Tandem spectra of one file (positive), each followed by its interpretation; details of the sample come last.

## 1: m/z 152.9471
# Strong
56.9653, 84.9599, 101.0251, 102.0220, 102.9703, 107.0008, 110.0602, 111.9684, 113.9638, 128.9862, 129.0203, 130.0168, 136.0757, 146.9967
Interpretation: Formula: undetermined. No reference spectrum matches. tR 103 s.

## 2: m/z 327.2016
# Strong
87.0441 [C4H7O2+], 89.0598 [C4H9O2+], 103.0391 [C4H7O3+], 133.0860, 177.1123 [C8H17O4+], 265.1280 [C11H21O7+], 327.2026 [C14H31O8+ (precursor)]
# Weak
70.0654, 84.0809, 103.0755 [C5H11O2+], 204.0640, 227.1389, 263.9053, 283.1768
Interpretation: Tentatively heptaethylene glycol, OCCOCCOCCOCCOCCOCCOCCO (C14H30O8, [M+H]+). This scan alone may not settle the call. tR 100 s.
Ranked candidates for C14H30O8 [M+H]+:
- 0.53 heptaethylene glycol, OCCOCCOCCOCCOCCOCCOCCO
- 0.47 other

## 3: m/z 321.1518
# Strong
303.1408 [C12H24NaO7+], 321.1519 [C12H26NaO8+ (precursor)]
# Weak
84.0810, 84.9598, 130.0862, 171.1380, 191.1292, 239.0260, 299.0917, 304.1407
Interpretation: Ion formula probably C12H26NaO8+. Another ion of the same compound would help confirm this. tR 102 s.

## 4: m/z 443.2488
# Strong
73.0287 [C3H5O2+], 85.0284 [C4H5O2+], 86.0966 [C5H12N+], 89.0598 [C4H9O2+], 133.0861, 177.1130
# Weak
70.0655 [C4H8N+], 72.0810 [C4H10N+], 84.0810 [C5H10N+], 87.0442 [C4H7O2+], 114.0916 [C6H12NO+], 182.0818 [C9H12NO3+], 268.1306, 406.3115
Interpretation: C20H35N4O7+; most likely C20H34N4O7 as [M+H]+. No structure assigned. This scan alone may not settle the call. tR 105 s.

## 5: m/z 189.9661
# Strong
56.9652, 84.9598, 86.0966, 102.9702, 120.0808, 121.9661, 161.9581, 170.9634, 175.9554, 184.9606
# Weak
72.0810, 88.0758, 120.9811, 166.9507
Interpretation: Reads as inorganic or metal-containing ion. tR 101 s.

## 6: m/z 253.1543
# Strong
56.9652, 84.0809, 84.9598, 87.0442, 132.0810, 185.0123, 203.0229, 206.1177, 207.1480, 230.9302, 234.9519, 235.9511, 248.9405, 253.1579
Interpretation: Ion formula probably C13H21N2O3+. Another ion of the same compound would help confirm this. Some main peaks are unassigned, so the spectrum may be mixed. tR 104 s.

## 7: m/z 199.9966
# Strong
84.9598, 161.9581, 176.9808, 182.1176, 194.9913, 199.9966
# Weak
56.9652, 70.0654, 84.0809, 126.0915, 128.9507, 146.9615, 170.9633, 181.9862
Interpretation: Reads as inorganic or metal-containing ion. tR 103 s.

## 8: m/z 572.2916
# Strong
85.0286 [C4H5O2+], 86.0966 [C5H12N+], 88.0394 [C3H6NO2+], 97.0285 [C5H5O2+], 101.0597 [C5H9O2+], 132.1019 [C6H14NO2+], 143.0702 [C7H11O3+], 144.1020 [C7H14NO2+], 210.1127 [C11H16NO3+], 230.1389 [C11H20NO4+], 248.1495 [C11H22NO5+], 258.1335 [C12H20NO5+], 276.1439 [C12H22NO6+]
# Weak
113.0597 [C6H9O2+]
Interpretation: Ion formula probably C24H46NO14+. tR 102 s.

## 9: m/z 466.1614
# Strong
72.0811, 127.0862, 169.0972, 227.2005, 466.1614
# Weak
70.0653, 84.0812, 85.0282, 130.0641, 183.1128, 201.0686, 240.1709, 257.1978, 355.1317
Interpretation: Fragments with one fitting formula: 169.0972 C8H13N2O2+, 85.0282 C4H5O2+, 84.0812 C5H10N+, 72.0811 C4H10N+, 70.0653 C4H8N+. Tentative formulas, best first: C19H29N3NaO7S+, score 0.10. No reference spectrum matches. tR 98 s.

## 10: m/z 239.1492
# Strong
84.9598, 89.0598 [C4H9O2+ (piece *CCOCCO)], 133.0860, 217.0335
# Weak
108.0808, 152.0705, 179.1147, 195.1190, 199.0237, 216.0499, 216.9459, 234.0591, 234.9550, 235.0428
Interpretation: [M+H]+ of C10H22O6, probably pentaethylene glycol, OCCOCCOCCOCCOCCO. tR 97 s.
Ranked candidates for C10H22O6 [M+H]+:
- 0.83 pentaethylene glycol, OCCOCCOCCOCCOCCO
- 0.17 other

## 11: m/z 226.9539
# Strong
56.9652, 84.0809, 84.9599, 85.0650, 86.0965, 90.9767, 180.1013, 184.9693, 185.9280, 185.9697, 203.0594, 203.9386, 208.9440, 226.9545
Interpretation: Reads as inorganic or metal-containing ion. tR 104 s.

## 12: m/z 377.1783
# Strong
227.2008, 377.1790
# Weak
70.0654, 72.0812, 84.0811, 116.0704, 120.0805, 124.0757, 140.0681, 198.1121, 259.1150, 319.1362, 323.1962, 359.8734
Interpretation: Fragments with one fitting formula: 124.0757 C7H10NO+, 120.0805 C8H10N+, 116.0704 C5H10NO2+, 84.0811 C5H10N+, 72.0812 C4H10N+, 70.0654 C4H8N+. Formula: undetermined. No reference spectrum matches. tR 98 s.

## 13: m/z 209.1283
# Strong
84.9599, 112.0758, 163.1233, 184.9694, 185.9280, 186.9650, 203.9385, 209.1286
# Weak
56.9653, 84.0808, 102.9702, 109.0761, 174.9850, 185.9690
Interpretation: Ion formula probably C11H17N2O2+. Another ion of the same compound would help confirm this. tR 106 s.

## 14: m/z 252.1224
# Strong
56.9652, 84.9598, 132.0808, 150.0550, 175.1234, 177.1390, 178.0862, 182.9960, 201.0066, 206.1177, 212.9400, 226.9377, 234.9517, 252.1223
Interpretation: Composition C13H18NO4+; not identified further. This scan alone may not settle the call. tR 103 s.

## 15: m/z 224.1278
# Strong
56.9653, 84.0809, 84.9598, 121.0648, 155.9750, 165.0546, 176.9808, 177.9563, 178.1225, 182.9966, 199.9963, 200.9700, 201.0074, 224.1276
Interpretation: Composition C12H18NO3+; not identified further. This scan alone may not settle the call. tR 108 s.

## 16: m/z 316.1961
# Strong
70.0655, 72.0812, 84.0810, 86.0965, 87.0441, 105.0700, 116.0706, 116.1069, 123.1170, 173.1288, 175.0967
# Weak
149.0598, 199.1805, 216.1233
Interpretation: Fragments with one fitting formula: 123.1170 C9H15+, 116.1069 C6H14NO+, 116.0706 C5H10NO2+, 105.0700 C8H9+, 87.0441 C4H7O2+, 86.0965 C5H12N+, 84.0810 C5H10N+, 72.0812 C4H10N+, 70.0655 C4H8N+. Formula: undetermined. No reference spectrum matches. tR 103 s.

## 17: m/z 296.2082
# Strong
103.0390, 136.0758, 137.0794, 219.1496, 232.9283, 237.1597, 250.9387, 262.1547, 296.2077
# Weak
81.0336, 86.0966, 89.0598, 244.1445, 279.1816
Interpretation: Neutral losses: NH3 to 279.1816. Fragments with one fitting formula: 89.0598 C4H9O2+, 86.0966 C5H12N+, 81.0336 C5H5O+. Formula: undetermined. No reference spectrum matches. tR 99 s.

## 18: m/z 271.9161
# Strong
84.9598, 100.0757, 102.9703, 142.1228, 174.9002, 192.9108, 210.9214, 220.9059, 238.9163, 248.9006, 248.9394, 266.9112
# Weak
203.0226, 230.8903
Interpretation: Reads as inorganic or metal-containing ion. tR 99 s.

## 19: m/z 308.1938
# Strong
84.0809 [C5H10N+], 130.0863 [C6H12NO2+], 308.1945 [C14H27N3NaO3+ (precursor)]
# Weak
70.0653 [C4H8N+], 72.0809 [C4H10N+], 84.9596, 86.0966 [C5H12N+], 87.0439 [C4H7O2+], 199.0269, 249.0473, 262.9880, 267.0566, 280.9992, 285.0668
Interpretation: Ion formula probably C14H27N3NaO3+. Another ion of the same compound would help confirm this. tR 104 s.

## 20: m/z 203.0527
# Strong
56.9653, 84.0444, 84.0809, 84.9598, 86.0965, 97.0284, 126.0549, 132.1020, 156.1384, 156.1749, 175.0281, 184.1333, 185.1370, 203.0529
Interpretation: Fragments with one fitting formula: 126.0549 C6H8NO2+, 84.0444 C4H6NO+. Formula: undetermined. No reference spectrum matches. tR 101 s.

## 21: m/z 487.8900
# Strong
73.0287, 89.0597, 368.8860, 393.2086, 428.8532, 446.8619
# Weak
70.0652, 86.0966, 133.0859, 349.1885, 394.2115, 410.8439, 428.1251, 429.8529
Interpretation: Reads as inorganic or metal-containing ion. This scan alone may not settle the call. tR 100 s.

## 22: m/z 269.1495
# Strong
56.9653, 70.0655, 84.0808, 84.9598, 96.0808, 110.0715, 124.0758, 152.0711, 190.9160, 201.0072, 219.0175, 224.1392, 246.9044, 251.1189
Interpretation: Ion formula probably C13H21N2O4+. tR 104 s.

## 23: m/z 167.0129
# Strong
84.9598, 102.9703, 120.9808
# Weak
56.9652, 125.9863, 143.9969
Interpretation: Reads as inorganic or metal-containing ion. tR 100 s.

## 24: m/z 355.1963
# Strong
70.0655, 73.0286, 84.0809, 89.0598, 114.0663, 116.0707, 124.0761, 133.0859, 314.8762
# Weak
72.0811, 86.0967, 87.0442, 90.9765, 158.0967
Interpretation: Fragments with one fitting formula: 158.0967 C11H12N+, 124.0761 C7H10NO+, 116.0707 C5H10NO2+, 114.0663 C4H8N3O+, 89.0598 C4H9O2+, 87.0442 C4H7O2+, 86.0967 C5H12N+, 84.0809 C5H10N+, 73.0286 C3H5O2+, 72.0811 C4H10N+, 70.0655 C4H8N+. Formula: undetermined. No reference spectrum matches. tR 105 s.

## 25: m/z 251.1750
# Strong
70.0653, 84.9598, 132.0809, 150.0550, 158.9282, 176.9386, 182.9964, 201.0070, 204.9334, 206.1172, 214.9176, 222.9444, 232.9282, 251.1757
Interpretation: Ion formula probably C14H23N2O2+. This scan alone may not settle the call. tR 104 s.

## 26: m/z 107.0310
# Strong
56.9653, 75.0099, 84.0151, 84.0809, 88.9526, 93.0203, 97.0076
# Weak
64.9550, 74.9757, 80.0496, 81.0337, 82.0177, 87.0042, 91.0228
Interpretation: Formula: undetermined. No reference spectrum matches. tR 105 s.

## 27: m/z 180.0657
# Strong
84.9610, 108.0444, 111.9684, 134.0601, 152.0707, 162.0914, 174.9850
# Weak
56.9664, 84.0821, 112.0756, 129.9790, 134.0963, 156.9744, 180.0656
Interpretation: Ion formula probably C9H10NO3+. Some main peaks are unassigned, so the spectrum may be mixed. tR 102 s.

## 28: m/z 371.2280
# Strong
89.0598 [C4H9O2+ (piece *CCOCCO)], 103.0390 [C4H7O3+], 133.0860, 177.1122 [C8H17O4+ (piece *CCOCCOCCOCCO)]
# Weak
70.0655, 81.0703 [C6H9+], 84.0811, 86.0964, 87.0440 [C4H7O2+], 95.0857 [C7H11+], 109.1013, 129.0548, 147.0655 [C6H11O4+], 352.8711
Interpretation: [M+H]+ of C16H34O9, probably Octaethylene glycol, OCCOCCOCCOCCOCCOCCOCCOCCO. tR 107 s.
Ranked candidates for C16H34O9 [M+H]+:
- 0.88 Octaethylene glycol, OCCOCCOCCOCCOCCOCCOCCOCCO
- 0.12 other

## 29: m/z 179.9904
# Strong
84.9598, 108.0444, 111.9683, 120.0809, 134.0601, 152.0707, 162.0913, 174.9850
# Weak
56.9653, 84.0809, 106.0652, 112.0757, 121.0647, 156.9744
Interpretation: Formula: undetermined. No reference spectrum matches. tR 97 s.

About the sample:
Organism: Homo sapiens
Acquired on: Q Exactive
Study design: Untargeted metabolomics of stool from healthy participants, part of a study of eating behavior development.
Sample metadata: material: stool; extract: ethanol-water (9:1); clinical group: healthy; method: C18 RP-UHPLC, Q Exactive, positive mode
Dataset: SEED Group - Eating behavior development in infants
